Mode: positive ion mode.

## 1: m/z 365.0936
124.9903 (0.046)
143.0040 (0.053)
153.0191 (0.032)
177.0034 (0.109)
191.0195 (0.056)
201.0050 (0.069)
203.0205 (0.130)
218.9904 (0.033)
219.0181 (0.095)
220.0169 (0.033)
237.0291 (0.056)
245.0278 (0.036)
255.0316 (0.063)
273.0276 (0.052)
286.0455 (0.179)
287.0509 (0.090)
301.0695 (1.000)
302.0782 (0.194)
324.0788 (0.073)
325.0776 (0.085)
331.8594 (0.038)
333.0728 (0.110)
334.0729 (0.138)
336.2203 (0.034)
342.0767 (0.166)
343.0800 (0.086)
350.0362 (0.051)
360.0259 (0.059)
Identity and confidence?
Likely metal adduct ion. RT = 2.9 min

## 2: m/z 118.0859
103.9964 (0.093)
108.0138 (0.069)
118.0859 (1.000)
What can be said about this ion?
Composition C5H12NO2+; not identified further. This scan alone may not settle the call. RT = 3.5 min

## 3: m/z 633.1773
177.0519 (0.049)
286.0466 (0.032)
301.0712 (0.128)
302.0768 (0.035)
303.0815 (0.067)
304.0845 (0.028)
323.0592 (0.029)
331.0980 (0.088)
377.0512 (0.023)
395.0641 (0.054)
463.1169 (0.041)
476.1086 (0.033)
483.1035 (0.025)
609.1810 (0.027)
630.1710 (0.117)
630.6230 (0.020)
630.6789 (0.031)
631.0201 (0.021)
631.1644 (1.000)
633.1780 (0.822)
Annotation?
Composition C28H34NaO15+; not identified further. RT = 2.8 min

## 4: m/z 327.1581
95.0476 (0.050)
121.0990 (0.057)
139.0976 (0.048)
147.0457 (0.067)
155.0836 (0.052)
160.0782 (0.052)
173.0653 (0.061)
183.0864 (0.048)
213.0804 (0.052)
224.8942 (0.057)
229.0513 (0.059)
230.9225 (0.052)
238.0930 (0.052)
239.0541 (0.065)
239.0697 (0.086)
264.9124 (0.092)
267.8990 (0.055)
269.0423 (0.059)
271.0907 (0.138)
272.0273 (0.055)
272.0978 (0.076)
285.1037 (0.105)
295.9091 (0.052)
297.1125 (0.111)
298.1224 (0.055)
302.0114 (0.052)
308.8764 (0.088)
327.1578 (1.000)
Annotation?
Ion formula probably C20H23O4+. RT = 3.3 min

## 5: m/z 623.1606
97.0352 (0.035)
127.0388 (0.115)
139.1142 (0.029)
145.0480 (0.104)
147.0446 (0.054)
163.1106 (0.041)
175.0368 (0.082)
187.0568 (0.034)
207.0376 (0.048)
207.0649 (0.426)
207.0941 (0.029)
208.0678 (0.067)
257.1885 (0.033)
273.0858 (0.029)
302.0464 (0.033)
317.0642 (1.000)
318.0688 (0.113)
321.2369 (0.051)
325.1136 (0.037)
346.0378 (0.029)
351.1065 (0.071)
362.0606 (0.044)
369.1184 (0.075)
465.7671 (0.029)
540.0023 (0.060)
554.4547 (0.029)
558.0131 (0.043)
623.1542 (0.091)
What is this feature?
[M+H]+ of C28H30O16; a weak lead is COc1cc(-c2oc3cc(O)cc(O)c3c(=O)c2OC2OC(COC(=O)CC(C)(O)CC(=O)O)C(O)C(O)C2O)ccc1O or something close to it. RT = 3.0 min.
Assigned peaks: m/z 623.1542 C28H31O16+ (precursor) | m/z 369.1184 C17H21O9+ | m/z 351.1065 C17H19O8+ | m/z 317.0642 C16H13O7+ | m/z 207.0649 C11H11O4+ | m/z 163.1106 C11H15O+ | m/z 147.0446 C9H7O2+ | m/z 145.0480 C6H9O4+ | m/z 127.0388 C6H7O3+
Structure candidates for C28H30O16 [M+H]+, most likely first: 0.23 COc1cc(-c2oc3cc(O)cc(O)c3c(=O)c2OC2OC(COC(=O)CC(C)(O)CC(=O)O)C(O)C(O)C2O)ccc1O | 0.77 other

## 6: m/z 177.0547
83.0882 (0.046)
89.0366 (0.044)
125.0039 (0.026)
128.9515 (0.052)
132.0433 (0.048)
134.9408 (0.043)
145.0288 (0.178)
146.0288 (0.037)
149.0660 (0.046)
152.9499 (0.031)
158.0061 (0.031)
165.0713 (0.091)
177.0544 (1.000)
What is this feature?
Ion formula probably C10H9O3+. RT = 3.4 min

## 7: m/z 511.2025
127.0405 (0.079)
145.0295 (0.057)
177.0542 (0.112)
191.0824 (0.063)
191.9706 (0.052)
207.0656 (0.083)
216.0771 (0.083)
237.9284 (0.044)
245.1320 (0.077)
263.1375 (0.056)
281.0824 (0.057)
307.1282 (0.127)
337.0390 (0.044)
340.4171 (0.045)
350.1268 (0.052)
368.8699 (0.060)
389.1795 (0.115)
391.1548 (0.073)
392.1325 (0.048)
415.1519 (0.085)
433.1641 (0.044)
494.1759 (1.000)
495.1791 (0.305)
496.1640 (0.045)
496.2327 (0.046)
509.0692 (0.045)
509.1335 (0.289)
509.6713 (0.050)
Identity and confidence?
Losses from the precursor: NH3 to 494.1759. Tentative formulas, best first: C26H31N4O5S+ (85% of fragment height). RT = 3.1 min

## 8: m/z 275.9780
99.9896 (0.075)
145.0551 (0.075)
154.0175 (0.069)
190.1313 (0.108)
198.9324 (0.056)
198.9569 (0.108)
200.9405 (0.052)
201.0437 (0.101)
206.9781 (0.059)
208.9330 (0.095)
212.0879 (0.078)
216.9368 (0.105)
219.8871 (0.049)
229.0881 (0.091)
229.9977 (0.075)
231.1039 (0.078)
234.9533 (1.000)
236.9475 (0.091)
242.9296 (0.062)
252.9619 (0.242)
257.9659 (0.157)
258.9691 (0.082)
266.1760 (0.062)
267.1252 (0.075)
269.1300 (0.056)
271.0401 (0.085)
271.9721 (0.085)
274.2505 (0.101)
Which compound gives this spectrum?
Likely inorganic or metal-containing ion. This scan alone may not settle the call. RT = 3.4 min

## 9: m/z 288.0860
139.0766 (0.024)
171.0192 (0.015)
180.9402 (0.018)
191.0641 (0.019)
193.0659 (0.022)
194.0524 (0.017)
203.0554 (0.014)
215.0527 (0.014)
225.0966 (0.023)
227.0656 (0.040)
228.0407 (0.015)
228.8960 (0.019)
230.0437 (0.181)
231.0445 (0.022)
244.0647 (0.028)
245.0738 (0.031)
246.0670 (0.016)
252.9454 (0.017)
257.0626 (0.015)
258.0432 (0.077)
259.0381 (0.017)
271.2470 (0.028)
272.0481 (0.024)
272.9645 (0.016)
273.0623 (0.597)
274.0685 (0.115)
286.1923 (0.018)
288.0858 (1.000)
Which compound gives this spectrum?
Ion C15H14NO5+, likely [M+H]+ of C15H13NO5; structure open. This scan alone may not settle the call. RT = 3.6 min.
Assigned peaks: m/z 288.0858 C15H14NO5+ (precursor) | m/z 230.0437 C12H8NO4+ loss of C3H6O
Structure candidates for C15H13NO5 [M+H]+, most likely first: 0.16 Citrusinine II, COc1c(O)cc(O)c2c(=O)c3cccc(O)c3n(C)c12 | 0.04 Grandisine III, COc1c(O)ccc2c(=O)c3c(O)cc(O)cc3n(C)c12 | 0.80 other

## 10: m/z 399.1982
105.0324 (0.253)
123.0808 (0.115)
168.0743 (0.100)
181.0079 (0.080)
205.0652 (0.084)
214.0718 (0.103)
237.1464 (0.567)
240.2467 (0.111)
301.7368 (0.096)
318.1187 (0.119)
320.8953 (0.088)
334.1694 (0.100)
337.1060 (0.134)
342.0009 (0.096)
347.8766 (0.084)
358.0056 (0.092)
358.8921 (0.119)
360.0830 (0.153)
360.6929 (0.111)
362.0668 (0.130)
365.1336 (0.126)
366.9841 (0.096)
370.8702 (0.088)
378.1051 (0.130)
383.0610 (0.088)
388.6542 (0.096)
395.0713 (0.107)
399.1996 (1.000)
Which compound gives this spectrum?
Composition C18H32NaO8+; not identified further. This scan alone may not settle the call. RT = 3.5 min

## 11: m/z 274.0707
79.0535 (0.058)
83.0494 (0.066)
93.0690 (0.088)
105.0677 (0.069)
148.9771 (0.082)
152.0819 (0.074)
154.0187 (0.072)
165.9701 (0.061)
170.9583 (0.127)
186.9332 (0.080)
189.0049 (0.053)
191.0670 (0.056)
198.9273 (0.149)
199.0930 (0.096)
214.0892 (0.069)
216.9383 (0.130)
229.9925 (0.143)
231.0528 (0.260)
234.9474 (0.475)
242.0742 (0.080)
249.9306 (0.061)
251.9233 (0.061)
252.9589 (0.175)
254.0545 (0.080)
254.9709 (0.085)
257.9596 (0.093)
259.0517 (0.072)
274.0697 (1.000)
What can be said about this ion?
Ion formula probably C14H12NO5+. This scan alone may not settle the call. RT = 3.6 min

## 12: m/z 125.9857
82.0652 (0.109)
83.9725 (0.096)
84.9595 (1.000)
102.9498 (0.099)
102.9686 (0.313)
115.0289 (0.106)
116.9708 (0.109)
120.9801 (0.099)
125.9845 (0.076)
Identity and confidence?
Likely inorganic or metal-containing ion. RT = 3.2 min

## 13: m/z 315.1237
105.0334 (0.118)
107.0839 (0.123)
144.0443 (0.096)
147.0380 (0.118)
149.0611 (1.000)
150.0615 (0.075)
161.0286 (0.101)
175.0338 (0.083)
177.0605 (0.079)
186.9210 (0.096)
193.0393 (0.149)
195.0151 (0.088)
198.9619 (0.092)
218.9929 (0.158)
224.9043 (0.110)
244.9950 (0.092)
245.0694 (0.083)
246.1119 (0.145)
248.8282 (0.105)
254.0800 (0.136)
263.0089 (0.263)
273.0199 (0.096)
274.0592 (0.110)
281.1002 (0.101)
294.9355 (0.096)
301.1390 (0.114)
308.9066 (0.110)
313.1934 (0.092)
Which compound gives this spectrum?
Ion formula probably C18H19O5+. Much of the strong signal is not assigned to this ion. RT = 3.4 min

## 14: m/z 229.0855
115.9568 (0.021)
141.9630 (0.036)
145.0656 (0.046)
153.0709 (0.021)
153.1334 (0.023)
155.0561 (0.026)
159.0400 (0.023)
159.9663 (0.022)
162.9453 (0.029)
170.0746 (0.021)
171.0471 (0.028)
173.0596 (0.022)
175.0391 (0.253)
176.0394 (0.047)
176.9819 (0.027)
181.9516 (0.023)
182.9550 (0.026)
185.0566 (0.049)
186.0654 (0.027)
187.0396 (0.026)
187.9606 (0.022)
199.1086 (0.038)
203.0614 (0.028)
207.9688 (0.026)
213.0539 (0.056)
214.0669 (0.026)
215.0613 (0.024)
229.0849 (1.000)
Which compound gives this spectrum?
Ion formula probably C14H13O3+. RT = 3.2 min

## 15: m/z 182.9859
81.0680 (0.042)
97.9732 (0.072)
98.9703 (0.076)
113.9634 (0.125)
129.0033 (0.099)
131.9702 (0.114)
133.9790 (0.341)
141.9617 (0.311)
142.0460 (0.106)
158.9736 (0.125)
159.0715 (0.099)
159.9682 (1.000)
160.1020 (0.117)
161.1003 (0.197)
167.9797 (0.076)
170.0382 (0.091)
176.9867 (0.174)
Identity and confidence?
Likely inorganic or metal-containing ion. This scan alone may not settle the call. RT = 3.0 min

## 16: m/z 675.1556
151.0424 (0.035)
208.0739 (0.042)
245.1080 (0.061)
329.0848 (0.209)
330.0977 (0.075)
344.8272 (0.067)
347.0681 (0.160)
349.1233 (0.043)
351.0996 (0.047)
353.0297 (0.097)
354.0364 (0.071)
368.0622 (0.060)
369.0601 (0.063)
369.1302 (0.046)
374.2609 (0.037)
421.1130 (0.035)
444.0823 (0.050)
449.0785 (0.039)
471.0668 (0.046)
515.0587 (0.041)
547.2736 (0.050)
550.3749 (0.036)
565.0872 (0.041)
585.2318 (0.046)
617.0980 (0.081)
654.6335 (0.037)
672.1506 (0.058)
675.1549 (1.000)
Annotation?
Ion formula probably C29H32NaO17+. RT = 3.0 min.
Assigned peaks: m/z 675.1549 C29H32NaO17+ (precursor) | m/z 471.0668 C26H15O9+

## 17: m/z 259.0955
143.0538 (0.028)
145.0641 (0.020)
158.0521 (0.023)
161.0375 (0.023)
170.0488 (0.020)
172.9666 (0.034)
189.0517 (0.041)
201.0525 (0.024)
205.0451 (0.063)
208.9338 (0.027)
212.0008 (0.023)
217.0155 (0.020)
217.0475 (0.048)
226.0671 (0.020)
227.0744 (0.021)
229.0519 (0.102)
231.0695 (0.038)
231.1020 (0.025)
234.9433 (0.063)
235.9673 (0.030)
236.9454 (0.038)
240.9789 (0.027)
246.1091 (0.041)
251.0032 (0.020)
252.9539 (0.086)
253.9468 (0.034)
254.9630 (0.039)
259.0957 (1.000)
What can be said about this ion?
Composition C15H15O4+; not identified further. This scan alone may not settle the call. RT = 3.5 min

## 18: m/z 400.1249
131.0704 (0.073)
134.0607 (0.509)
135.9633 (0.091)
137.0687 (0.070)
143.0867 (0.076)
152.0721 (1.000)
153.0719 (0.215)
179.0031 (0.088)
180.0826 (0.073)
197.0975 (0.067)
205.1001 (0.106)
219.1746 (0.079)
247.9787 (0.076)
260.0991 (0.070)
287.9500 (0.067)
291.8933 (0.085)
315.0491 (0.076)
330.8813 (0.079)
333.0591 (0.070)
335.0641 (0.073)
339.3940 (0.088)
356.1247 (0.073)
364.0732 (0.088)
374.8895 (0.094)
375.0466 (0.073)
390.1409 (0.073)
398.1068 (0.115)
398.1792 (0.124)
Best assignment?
Composition C17H22NO10+; not identified further. This scan alone may not settle the call. RT = 2.9 min

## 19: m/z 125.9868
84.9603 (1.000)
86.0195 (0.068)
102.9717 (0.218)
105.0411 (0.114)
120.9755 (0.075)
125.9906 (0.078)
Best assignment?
Likely calcium adduct ion: CaC3H4NO2+. This scan alone may not settle the call. RT = 3.6 min

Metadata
Organism: Citrus sinensis
Instrument: maXis 4G
Preparation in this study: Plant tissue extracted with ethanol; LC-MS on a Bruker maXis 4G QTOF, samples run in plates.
Run details: health: Sick; hlb disease rating: 4; material: Leaf; genotype: rootstock: Sour Orange; strain: Parson Brown
Project: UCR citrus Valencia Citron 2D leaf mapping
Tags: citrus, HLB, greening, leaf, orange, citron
